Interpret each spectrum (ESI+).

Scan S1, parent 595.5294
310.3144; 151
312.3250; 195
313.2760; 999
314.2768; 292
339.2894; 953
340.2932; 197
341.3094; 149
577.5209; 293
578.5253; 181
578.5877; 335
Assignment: Ion formula probably C37H71O5+. RT 10.4 min.
Peak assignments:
- 313.2760: C19H37O3+
- 339.2894: C21H39O3+
- 577.5209: C37H69O4+ (H2O lost)

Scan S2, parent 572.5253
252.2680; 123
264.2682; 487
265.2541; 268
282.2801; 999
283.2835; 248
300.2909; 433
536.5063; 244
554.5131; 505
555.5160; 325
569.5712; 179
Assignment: Composition C34H70NO5+; not identified further. This scan alone may not settle the call. RT 10.0 min.

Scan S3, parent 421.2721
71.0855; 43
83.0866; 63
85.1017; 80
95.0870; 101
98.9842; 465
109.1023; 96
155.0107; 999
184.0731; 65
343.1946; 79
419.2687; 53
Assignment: Likely formula C21H41O6P ([M+H]+, ion C21H42O6P+). Confidence 0.73. RT 7.7 min.
Peak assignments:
- 71.0855: C5H11+
- 83.0866: C6H11+
- 85.1017: C6H13+
- 98.9842: H4O4P+
- 109.1023: C8H13+
- 155.0107: C3H8O5P+

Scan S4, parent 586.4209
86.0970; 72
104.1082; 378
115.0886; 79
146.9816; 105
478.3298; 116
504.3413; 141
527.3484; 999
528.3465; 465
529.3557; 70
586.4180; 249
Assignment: Likely the lipid LPC O-22:1 (C30H62NO6P, [M+Na]+). Confidence 0.74. RT 8.5 min.
Peak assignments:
- 86.0970: C5H12N+
- 104.1082: C5H14NO+
- 146.9816: C2H5NaO4P+
- 527.3484: C27H53NaO6P+ (C3H9N lost)
- 528.3465: C26H52NNaO6P+ (C4H10 lost)
- 586.4180: precursor

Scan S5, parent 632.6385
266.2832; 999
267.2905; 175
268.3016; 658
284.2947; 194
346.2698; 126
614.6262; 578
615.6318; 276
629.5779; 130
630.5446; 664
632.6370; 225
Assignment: Ion formula probably C42H82NO2+. This scan alone may not settle the call. RT 11.7 min.

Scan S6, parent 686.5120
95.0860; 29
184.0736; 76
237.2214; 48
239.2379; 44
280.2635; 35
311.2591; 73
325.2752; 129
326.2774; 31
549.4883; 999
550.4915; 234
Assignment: Tentatively the lipid PE 33:1 (C38H74NO8P, [M+H-H2O]+). Confidence 0.51. RT 9.3 min.
Peak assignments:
- 184.0736: C5H15NO4P+
- 237.2214: C16H29O+
- 239.2379: C16H31O+
- 311.2591: C19H35O3+
- 325.2752: C20H37O3+
- 549.4883: C35H65O4+

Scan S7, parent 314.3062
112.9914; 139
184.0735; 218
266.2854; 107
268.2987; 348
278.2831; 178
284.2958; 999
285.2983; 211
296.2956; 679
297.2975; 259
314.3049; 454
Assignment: Composition C19H40NO2+; not identified further. This scan alone may not settle the call. Confidence 0.98. RT 6.6 min.
Peak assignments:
- 266.2854: C18H36N+ (CH4O2 lost)
- 284.2958: C18H38NO+ (CH2O lost)
- 296.2956: C19H38NO+ (H2O lost)
- 314.3049: precursor
Structure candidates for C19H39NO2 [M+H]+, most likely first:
- 2-amino-1-hydroxynonadecan-3-one, CCCCCCCCCCCCCCCCC(=O)C(N)CO: 0.19
- not listed: 0.81

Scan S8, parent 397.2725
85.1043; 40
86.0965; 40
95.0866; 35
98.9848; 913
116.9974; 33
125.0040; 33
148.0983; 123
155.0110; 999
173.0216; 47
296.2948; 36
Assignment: Tentatively the lipid LPA O-16:0 (C19H41O6P, [M+H]+). Confidence 0.53. RT 7.3 min.
Peak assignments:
- 98.9848: H4O4P+
- 155.0110: C3H8O5P+
- 173.0216: C3H10O6P+

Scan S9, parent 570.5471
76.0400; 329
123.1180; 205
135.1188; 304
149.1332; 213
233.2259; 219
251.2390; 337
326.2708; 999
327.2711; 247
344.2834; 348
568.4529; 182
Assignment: Ion formula probably C35H72NO4+. Some main peaks are unassigned, so the spectrum may be mixed. RT 10.5 min.

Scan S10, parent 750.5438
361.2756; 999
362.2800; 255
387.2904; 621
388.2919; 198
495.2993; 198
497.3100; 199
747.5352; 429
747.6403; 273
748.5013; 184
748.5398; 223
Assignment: Composition C43H77NO7P+; not identified further. RT 10.5 min.

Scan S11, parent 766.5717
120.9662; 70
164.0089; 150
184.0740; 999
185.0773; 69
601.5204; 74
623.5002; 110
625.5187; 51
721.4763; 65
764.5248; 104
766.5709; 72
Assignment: Ion formula probably C44H81NO7P+. Class: Glycerophospholipids. Confidence 0.77. RT 9.7 min.
Peak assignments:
- 184.0740: C5H15NO4P+
- 601.5204: C39H69O4+
- 625.5187: C34H74O7P+
- 766.5709: precursor

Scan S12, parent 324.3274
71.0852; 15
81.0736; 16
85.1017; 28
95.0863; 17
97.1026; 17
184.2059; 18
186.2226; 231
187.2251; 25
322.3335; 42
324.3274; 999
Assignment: Ion formula probably C21H42NO+. Confidence 0.76. RT 7.2 min.
Peak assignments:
- 71.0852: C5H11+
- 85.1017: C6H13+
- 95.0863: C7H11+
- 184.2059: C12H26N+
- 186.2226: C12H28N+
- 324.3274: precursor
Structure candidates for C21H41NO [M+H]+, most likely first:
- 3-cyclohexyl-N-dodecylpropanamide, CCCCCCCCCCCCNC(=O)CCC1CCCCC1: 0.08
- 2-(dodecylamino)non-2-en-4-one, CCCCCCCCCCCCNC(C)=CC(=O)CCCCC: 0.03
- not listed: 0.89

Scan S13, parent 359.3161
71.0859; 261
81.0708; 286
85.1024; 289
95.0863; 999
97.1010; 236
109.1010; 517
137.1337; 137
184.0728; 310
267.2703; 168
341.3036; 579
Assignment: Low-mass fragments fit 137.1337 C10H17+, 109.1010 C8H13+, 97.1010 C7H13+, 95.0863 C7H11+, 81.0708 C6H9+, 71.0859 C5H11+. RT 8.6 min.

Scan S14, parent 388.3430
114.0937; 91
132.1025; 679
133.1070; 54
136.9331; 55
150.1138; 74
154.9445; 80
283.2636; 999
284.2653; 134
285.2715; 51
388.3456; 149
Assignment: Ranked ion formulas (unconfirmed): C22H46NO4+ 0.80. Assuming C22H46NO4+: fragments: 283.2636 C18H35O2+, 150.1138 C6H16NO3+. RT 6.7 min.

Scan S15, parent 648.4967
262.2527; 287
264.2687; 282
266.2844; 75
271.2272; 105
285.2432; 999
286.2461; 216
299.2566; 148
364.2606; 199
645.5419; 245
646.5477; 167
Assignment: Not annotated. RT 9.9 min.

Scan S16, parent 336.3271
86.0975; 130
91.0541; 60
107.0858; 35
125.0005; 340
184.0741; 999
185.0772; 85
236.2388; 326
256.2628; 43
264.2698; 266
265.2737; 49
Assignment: Low-mass fragments fit 91.0541 C7H7+, 86.0975 C5H12N+. RT 7.6 min.

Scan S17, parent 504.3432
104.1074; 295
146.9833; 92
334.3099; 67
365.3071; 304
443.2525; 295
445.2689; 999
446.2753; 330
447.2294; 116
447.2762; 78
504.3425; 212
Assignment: Tentatively the lipid LPC O-16:0 (C24H52NO6P, [M+Na]+). Confidence 0.61. RT 6.9 min.
Peak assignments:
- 104.1074: C5H14NO+
- 146.9833: C2H5NaO4P+
- 334.3099: C20H41NNaO+
- 365.3071: C23H41O3+
- 445.2689: C21H43NaO6P+ (C3H9N lost)
- 504.3425: precursor

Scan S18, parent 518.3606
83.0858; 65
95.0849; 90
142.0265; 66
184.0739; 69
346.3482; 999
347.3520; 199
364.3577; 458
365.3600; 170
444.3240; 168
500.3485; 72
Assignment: Likely formula C27H52NO6P ([M+H]+, ion C27H53NO6P+). Confidence 0.91. RT 7.6 min.
Peak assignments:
- 83.0858: C6H11+
- 142.0265: C2H9NO4P+
- 184.0739: C5H15NO4P+
- 346.3482: C24H44N+
- 364.3577: C24H46NO+
- 444.3240: C24H47NO4P+ (C3H6O2 lost)

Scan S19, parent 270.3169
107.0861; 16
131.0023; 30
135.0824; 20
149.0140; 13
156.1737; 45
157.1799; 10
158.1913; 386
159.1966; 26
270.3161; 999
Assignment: Ion formula probably C18H40N+. This scan alone may not settle the call. Confidence 0.89. RT 6.2 min.
Peak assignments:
- 158.1913: C10H24N+
- 270.3161: precursor

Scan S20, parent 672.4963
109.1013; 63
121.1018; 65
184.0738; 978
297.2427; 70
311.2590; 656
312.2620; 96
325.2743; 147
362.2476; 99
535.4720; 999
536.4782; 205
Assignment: Ion formula probably C37H71NO7P+. Class: Glycerophospholipids. Confidence 0.76. RT 8.3 min.
Peak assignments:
- 109.1013: C8H13+
- 121.1018: C9H13+
- 184.0738: C5H15NO4P+
- 297.2427: C18H33O3+
- 311.2590: C19H35O3+
- 325.2743: C20H37O3+
- 362.2476: C18H37NO4P+
- 535.4720: C34H63O4+

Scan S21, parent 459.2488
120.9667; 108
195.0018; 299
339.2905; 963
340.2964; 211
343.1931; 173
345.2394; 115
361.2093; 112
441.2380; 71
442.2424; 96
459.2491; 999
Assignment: Composition C21H41NaO7P+; not identified further. This ion alone may not settle the call. RT 7.2 min.

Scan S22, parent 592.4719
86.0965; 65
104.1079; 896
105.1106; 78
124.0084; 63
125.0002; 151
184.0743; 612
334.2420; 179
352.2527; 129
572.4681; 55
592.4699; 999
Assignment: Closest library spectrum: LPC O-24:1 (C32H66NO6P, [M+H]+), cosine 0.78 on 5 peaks; too weak to name it. Low-mass fragments fit 104.1079 C5H14NO+, 86.0965 C5H12N+. RT 7.9 min.

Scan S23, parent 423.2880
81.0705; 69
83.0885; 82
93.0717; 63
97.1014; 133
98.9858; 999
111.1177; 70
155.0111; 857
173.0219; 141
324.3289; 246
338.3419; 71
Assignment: Composition C21H44O6P+; not identified further. This ion alone may not settle the call. Some main peaks are unassigned, so the spectrum may be mixed. RT 7.5 min.

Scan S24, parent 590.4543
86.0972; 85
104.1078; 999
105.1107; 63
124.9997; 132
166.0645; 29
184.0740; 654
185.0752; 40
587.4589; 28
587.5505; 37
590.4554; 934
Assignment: Tentatively the lipid LPC O-24:2 (C32H64NO6P, [M+H]+). Confidence 0.52. RT 8.8 min.
Peak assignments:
- 86.0972: C5H12N+
- 104.1078: C5H14NO+
- 124.9997: C2H6O4P+
- 184.0740: C5H15NO4P+
- 590.4554: precursor

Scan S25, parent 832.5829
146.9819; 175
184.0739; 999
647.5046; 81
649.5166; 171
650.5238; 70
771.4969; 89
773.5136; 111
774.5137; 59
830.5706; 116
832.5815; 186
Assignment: Ion formula probably C46H84NNaO8P+. Class: Glycerophospholipids. Confidence 0.61. RT 8.6 min.
Peak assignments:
- 146.9819: C2H5NaO4P+
- 773.5136: C43H75NaO8P+ (C3H9N lost)
- 832.5815: precursor

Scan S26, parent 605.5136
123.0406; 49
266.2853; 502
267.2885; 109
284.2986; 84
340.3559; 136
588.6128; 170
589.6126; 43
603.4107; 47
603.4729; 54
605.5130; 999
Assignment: Likely inorganic or metal-containing ion. This scan alone may not settle the call. Confidence 0.77. RT 11.7 min.

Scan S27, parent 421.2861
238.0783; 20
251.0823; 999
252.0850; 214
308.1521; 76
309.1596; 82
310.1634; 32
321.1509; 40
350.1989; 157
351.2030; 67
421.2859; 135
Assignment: Likely formula C27H36N2O2 ([M+H]+, ion C27H37N2O2+). Class: Anthracenes. This scan alone may not settle the call. Confidence 0.93. RT 9.6 min.
Peak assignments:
- 251.0823: C15H11N2O2+
- 350.1989: C22H26N2O2+•
- 421.2859: precursor
Structure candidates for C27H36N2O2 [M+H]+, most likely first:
- CCCCCCCCNc1ccc(NCCCCC)c2c1C(=O)c1ccccc1C2=O (in silico): 0.11
- 1-(2-ethylhexylamino)-4-(pentylamino)anthracene-9,10-dione, CCCCCNc1ccc(NCC(CC)CCCC)c2c1C(=O)c1ccccc1C2=O: 0.08
- not listed: 0.81

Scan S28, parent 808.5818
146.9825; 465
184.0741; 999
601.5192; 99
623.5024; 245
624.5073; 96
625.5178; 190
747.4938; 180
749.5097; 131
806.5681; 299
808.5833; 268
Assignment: Ion formula probably C44H84NNaO8P+. Class: Glycerophospholipids. Confidence 0.52. RT 9.5 min.
Peak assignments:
- 146.9825: C2H5NaO4P+
- 749.5097: C41H75NaO8P+ (C3H9N lost)
- 808.5833: precursor

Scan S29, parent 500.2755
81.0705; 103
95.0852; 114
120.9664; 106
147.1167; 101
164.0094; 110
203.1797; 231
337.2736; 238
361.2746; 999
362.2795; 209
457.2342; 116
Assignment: Tentatively the lipid LPE 18:2 (C23H44NO7P, [M+Na]+). Confidence 0.57. RT 6.3 min.
Peak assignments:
- 81.0705: C6H9+
- 95.0852: C7H11+
- 147.1167: C11H15+
- 164.0094: C2H8NNaO4P+
- 203.1797: C15H23+
- 361.2746: C21H38NaO3+
- 457.2342: C21H39NaO7P+ (C2H5N lost)

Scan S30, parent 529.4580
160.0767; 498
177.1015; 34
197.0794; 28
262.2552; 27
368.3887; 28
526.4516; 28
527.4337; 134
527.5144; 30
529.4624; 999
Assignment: Ranked ion formulas (unconfirmed): C30H61N2O5+ 0.26. RT 9.9 min.

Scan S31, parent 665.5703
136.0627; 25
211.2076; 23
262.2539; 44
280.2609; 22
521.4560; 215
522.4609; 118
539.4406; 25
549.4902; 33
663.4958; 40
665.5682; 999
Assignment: Unassigned. RT 10.6 min.

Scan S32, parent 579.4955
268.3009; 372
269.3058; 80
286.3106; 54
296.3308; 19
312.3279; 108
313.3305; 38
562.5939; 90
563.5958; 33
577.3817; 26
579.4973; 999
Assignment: Ranked ion formulas (unconfirmed): C31H67N2O7+ 0.13. RT 11.6 min.

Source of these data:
Organism or sample type: Homo sapiens
Acquired on: maXis
Study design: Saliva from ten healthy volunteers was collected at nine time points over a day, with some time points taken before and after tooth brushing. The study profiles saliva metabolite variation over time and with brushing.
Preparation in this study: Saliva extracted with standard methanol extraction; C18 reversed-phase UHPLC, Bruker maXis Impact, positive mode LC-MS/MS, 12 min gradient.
Time: time point 3
Material: saliva
Extract: methanol
Data set: SEED - Saliva Metabolomics
Accession: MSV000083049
